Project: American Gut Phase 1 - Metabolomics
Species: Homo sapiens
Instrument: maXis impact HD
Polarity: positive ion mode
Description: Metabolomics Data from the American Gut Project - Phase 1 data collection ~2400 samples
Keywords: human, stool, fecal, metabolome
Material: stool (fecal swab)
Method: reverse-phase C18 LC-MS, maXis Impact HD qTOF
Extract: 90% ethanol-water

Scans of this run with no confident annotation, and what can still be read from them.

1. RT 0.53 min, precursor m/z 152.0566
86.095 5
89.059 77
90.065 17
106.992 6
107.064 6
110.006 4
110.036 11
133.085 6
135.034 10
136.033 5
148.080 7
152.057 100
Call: The ion is C5H6N5O+. A better scan would help confirm this.

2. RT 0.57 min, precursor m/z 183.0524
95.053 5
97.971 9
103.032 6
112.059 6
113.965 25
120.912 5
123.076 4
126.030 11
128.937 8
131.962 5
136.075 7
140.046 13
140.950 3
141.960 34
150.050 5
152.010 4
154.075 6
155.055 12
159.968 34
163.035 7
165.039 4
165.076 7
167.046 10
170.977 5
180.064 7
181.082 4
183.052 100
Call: Reads as inorganic or metal-containing ion. A better scan would help confirm this.

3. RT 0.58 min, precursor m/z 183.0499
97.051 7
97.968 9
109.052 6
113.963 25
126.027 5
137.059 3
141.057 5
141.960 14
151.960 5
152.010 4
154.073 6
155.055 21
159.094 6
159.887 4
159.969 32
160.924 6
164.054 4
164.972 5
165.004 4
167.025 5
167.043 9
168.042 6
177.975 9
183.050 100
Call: Neutral losses: CO to 155.055. Fragments with one fitting formula: 97.051 C3H5N4+. Formula: undetermined. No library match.

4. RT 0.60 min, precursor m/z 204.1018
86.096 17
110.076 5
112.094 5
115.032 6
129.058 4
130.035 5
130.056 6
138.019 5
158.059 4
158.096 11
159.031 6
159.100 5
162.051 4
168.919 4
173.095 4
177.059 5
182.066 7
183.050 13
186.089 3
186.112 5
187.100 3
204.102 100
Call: Tentative composition C12H14NO2+.

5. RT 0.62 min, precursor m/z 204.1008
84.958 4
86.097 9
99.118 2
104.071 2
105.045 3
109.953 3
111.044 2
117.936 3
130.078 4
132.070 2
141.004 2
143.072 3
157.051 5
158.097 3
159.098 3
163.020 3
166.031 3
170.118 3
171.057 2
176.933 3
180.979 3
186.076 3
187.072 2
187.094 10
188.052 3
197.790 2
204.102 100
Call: Neutral losses: CH2O2 to 158.097. Fragments with one fitting formula: 158.097 C11H12N+, 157.051 C8H5N4+, 104.071 C4H10NO2+. Formula: undetermined. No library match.

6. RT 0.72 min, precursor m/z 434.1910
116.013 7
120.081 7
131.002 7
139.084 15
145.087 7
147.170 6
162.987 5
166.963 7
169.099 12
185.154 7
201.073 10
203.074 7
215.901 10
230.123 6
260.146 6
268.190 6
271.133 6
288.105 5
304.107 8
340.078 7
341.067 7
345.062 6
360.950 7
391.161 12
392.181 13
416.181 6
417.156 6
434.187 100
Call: Neutral losses: H2O to 416.181, C2H2O to 392.181. Fragments with one fitting formula: 120.081 C8H10N+. Formula: undetermined. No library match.

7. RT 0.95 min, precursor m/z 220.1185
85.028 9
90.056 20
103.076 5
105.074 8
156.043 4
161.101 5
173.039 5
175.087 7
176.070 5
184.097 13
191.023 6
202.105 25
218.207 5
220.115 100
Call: Neutral losses: 2 H2O to 184.097. Fragments with one fitting formula: 103.076 C5H11O2+, 85.028 C4H5O2+. Formula: undetermined. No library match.

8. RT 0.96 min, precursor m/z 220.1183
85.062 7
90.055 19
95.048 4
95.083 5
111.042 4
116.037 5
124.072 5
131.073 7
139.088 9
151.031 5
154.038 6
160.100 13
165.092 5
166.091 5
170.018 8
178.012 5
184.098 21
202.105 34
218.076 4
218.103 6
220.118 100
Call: Ion C9H18NO5+, likely [M+H]+ of C9H17NO5; structure open.

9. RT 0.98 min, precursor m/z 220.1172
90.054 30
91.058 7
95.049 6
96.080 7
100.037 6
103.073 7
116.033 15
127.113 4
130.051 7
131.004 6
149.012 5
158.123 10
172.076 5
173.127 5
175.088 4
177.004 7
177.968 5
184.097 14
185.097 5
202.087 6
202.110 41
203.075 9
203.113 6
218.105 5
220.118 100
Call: Tentative composition C9H18NO5+. A better scan would help confirm this.

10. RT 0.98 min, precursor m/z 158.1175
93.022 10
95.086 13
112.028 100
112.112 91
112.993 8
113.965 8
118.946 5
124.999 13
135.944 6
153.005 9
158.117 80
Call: The ion is C8H16NO2+. A better scan would help confirm this.

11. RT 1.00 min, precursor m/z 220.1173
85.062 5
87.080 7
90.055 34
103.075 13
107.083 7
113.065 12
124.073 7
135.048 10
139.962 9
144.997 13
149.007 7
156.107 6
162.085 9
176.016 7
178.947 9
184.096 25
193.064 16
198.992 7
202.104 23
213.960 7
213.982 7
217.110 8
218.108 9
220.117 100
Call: The ion is C9H18NO5+. A better scan would help confirm this.

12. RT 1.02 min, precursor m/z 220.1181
87.080 9 C5H11O+
90.055 39 C3H8NO2+
91.058 5
95.048 5
116.035 9
124.077 8
125.083 4
132.102 5 C6H14NO2+ (C3H4O3 lost)
158.062 3
159.012 4
165.970 7
184.094 9
184.980 4
201.092 4
202.087 6
202.107 21 C9H16NO4+ (H2O lost)
205.199 3
214.926 3
217.101 3
218.108 3
220.118 100 C9H18NO5+ (precursor)
Call: Ion C9H18NO5+, likely [M+H]+ of C9H17NO5; structure open.
Possible structures for C9H17NO5 [M+H]+ (probability): pantothenic acid, CC(C)(CO)C(O)C(=O)NCCC(=O)O: 0.39 | something else: 0.61

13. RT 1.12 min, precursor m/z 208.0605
87.045 6
103.042 19 C7H5N+•
133.081 3
135.024 6
137.135 5
144.044 7 C9H6NO+ (CH2O2 + H2O lost)
148.039 6 C8H6NO2+ (C2H4O2 lost)
162.031 9
162.054 100 C9H8NO2+ (CH2O2 lost)
163.060 10
163.096 22
180.974 4
185.973 4
189.981 4
190.050 24 C10H8NO3+ (H2O lost)
191.045 7
191.096 4
208.059 15 C10H10NO4+ (precursor)
Call: Ion C10H10NO4+, likely [M+H]+ of C10H9NO4; structure open. A better scan would help confirm this.
Possible structures for C10H9NO4 [M+H]+ (probability): 2-(6-hydroxy-2-oxo-1,3-dihydroindol-3-yl)acetic acid, O=C(O)CC1C(=O)Nc2cc(O)ccc21: 0.07 | 2-(7-hydroxy-2-oxo-1,3-dihydroindol-3-yl)acetic acid, O=C(O)CC1C(=O)Nc2c(O)cccc21: 0.06 | 2-(5-hydroxy-2-oxo-1,3-dihydroindol-3-yl)acetic acid, O=C(O)CC1C(=O)Nc2ccc(O)cc21 (in silico): 0.04 | something else: 0.83

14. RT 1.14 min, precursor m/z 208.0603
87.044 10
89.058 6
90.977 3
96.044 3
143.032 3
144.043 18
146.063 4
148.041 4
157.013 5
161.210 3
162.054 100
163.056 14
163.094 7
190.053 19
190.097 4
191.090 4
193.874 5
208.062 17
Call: The ion is C10H10NO4+. A better scan would help confirm this.

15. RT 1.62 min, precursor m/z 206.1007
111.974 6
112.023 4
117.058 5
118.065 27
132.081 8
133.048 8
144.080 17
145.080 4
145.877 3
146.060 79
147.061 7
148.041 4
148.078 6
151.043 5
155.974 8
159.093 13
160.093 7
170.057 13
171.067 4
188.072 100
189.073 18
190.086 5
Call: [M+H]+ of C11H12N2O2, probably Tryptophan, NC(Cc1c[nH]c2ccccc12)C(=O)O. Likely class: Indoles and derivatives. What was isolated is the M+1 isotope of that ion.

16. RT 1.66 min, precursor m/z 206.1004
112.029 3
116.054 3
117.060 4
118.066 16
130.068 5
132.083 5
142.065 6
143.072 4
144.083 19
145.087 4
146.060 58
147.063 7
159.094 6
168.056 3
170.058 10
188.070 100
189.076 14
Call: The ion is C11H13N2O2+. What was isolated is the M+1 isotope of that ion.

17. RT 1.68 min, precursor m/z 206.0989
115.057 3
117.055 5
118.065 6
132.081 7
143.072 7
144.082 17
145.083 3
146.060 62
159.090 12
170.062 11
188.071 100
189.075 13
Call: Fragments with one fitting formula: 132.081 C9H10N+. Formula: undetermined. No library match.

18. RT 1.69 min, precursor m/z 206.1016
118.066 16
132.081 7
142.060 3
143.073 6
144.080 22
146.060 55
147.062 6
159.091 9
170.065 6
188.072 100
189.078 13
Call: Fragments with one fitting formula: 132.081 C9H10N+, 118.066 C8H8N+. Formula: undetermined. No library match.

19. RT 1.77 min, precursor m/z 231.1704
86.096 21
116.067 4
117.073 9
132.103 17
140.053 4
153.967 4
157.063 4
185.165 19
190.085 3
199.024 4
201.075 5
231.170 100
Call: The ion is C11H23N2O3+. A better scan would help confirm this.
